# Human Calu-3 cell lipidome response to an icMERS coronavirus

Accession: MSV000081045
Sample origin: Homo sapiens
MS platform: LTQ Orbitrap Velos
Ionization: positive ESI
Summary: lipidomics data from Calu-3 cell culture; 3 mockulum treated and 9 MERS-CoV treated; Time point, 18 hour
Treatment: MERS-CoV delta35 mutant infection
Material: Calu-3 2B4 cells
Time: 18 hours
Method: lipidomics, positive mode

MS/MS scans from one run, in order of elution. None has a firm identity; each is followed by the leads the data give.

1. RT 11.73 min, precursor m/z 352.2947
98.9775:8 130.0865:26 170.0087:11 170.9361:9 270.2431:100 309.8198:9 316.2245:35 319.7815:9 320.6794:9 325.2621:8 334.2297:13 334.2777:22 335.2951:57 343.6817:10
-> Ion formula probably C20H38N3O2+. This scan alone may not settle the call.

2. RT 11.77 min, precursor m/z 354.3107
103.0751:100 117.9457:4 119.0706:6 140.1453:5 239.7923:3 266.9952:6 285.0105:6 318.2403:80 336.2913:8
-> Likely siloxane background ion. This scan alone may not settle the call. Confidence 0.93.

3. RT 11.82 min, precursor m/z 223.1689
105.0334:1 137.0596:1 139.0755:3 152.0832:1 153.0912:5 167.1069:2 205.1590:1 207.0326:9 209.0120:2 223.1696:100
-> Likely siloxane background ion. Confidence 0.95.

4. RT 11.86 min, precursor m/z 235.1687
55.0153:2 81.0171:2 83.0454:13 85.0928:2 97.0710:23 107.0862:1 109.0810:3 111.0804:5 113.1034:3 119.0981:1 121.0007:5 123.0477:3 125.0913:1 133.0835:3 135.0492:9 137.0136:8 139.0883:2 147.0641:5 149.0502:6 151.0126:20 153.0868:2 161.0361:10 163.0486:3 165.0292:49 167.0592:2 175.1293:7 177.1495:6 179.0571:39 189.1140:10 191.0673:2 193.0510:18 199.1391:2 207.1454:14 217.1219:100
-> Ion formula C15H23O2+; adduct and structure open. This scan alone may not settle the call. Much of the strong signal is not assigned to this ion.

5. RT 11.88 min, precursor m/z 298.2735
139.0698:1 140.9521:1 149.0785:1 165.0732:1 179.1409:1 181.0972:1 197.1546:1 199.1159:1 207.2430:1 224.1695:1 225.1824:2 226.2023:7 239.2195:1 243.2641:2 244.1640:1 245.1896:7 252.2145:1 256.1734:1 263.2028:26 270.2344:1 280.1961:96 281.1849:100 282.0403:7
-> Ion formula probably C18H36NO2+. This scan alone may not settle the call. Much of the strong signal is not assigned to this ion.

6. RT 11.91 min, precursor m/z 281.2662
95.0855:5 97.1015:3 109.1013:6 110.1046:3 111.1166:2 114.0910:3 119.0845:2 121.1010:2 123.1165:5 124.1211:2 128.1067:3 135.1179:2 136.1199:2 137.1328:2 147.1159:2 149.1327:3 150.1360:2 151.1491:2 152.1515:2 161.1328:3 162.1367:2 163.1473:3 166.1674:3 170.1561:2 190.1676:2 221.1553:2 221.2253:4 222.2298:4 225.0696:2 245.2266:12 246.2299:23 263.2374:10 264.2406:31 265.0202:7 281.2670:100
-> Ion formula C18H34NO+; adduct and structure open. What was isolated is the M+1 isotope of that ion.

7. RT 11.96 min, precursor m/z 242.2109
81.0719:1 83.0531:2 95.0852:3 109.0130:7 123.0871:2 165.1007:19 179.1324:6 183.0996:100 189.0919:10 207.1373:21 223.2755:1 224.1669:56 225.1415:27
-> Ion formula probably C14H28NO2+. This scan alone may not settle the call. Much of the strong signal is not assigned to this ion.

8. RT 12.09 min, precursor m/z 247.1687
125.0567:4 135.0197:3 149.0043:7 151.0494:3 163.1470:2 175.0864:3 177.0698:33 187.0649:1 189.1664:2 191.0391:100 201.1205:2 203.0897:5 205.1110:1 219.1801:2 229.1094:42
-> Ion formula C16H23O2+; adduct and structure open. This scan alone may not settle the call. Much of the strong signal is not assigned to this ion.

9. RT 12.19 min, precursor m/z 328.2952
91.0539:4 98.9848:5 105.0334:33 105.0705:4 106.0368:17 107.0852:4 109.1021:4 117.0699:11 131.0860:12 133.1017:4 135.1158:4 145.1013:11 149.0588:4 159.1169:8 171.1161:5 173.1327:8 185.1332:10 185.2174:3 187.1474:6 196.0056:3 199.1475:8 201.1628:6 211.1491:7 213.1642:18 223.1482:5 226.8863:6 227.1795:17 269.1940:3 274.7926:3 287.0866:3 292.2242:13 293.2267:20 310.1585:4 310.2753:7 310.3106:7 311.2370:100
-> Ion formula probably C18H38N3O2+. This scan alone may not settle the call.

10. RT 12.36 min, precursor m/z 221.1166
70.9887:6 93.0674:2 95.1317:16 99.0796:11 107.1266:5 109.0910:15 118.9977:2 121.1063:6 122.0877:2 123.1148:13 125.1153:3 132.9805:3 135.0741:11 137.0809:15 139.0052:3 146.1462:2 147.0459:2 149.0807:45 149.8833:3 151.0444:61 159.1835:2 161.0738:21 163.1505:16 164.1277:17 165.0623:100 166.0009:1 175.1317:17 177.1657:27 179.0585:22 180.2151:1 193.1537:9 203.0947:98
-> Ion formula probably C13H17O3+. This scan alone may not settle the call. Much of the strong signal is not assigned to this ion.

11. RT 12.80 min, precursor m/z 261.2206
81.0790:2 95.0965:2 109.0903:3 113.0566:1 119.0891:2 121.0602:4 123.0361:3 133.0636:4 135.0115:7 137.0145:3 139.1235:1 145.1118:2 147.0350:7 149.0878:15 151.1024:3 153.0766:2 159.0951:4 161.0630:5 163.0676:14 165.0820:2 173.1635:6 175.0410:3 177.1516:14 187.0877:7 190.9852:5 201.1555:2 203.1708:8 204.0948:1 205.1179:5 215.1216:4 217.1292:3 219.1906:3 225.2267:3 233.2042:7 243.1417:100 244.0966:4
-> Ion formula C18H29O+; adduct and structure open. This scan alone may not settle the call. Much of the strong signal is not assigned to this ion.

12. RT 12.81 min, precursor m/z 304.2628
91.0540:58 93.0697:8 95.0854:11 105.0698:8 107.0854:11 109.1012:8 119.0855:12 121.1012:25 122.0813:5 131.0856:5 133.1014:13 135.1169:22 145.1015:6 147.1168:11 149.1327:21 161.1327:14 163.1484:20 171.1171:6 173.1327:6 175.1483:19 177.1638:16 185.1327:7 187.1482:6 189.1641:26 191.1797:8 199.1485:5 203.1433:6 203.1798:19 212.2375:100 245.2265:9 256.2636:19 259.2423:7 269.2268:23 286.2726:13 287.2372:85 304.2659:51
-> Ion C20H34NO+, likely [M+H]+ of C20H33NO; structure open. Likely class: Fatty Acyls. Confidence 0.94.
Fragment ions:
  304.2659 = C20H34NO+ precursor
  287.2372 = C20H31O+ (loss of NH3)
  269.2268 = C20H29+ (loss of H2O + NH3)
  259.2423 = C19H31+ (loss of CH3NO)
  245.2265 = C18H29+ (loss of C2H5NO)
  212.2375 = C14H30N+ (loss of C6H4O)
  203.1798 = C15H23+
  203.1433 = C14H19O+
  191.1797 = C14H23+
  189.1641 = C14H21+
  187.1482 = C14H19+
  177.1638 = C13H21+
  175.1483 = C13H19+
  173.1327 = C13H17+
  163.1484 = C12H19+
  161.1327 = C12H17+
  149.1327 = C11H17+
  147.1168 = C11H15+
  145.1015 = C11H13+
  135.1169 = C10H15+
  133.1014 = C10H13+
  131.0856 = C10H11+
  121.1012 = C9H13+
  119.0855 = C9H11+
  109.1012 = C8H13+
  107.0854 = C8H11+
  105.0698 = C8H9+
  95.0854 = C7H11+
  93.0697 = C7H9+
  91.0540 = C7H7+

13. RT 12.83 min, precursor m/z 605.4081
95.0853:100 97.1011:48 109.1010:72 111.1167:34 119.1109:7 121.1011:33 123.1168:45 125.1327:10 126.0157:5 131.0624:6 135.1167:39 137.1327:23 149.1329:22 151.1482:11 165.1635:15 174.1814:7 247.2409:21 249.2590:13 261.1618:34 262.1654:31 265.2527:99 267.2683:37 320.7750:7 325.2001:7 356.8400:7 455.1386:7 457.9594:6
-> Small ions: 165.1635 C12H21+, 151.1482 C11H19+, 149.1329 C11H17+, 137.1327 C10H17+, 135.1167 C10H15+, 125.1327 C9H17+, 123.1168 C9H15+, 121.1011 C9H13+, 111.1167 C8H15+, 109.1010 C8H13+, 97.1011 C7H13+, 95.0853 C7H11+.

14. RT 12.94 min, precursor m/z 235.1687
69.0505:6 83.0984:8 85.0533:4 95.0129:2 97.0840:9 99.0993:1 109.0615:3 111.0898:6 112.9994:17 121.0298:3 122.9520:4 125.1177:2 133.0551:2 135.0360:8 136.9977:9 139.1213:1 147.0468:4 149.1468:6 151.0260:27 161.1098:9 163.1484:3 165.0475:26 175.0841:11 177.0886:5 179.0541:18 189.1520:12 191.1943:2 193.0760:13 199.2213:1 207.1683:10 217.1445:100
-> Ion formula C15H23O2+; adduct and structure open. This scan alone may not settle the call. Much of the strong signal is not assigned to this ion.

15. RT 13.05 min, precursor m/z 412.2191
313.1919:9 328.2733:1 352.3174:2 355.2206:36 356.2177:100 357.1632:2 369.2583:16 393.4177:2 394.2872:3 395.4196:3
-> Ion formula probably C21H31N3NaO4+. This ion alone may not settle the call.
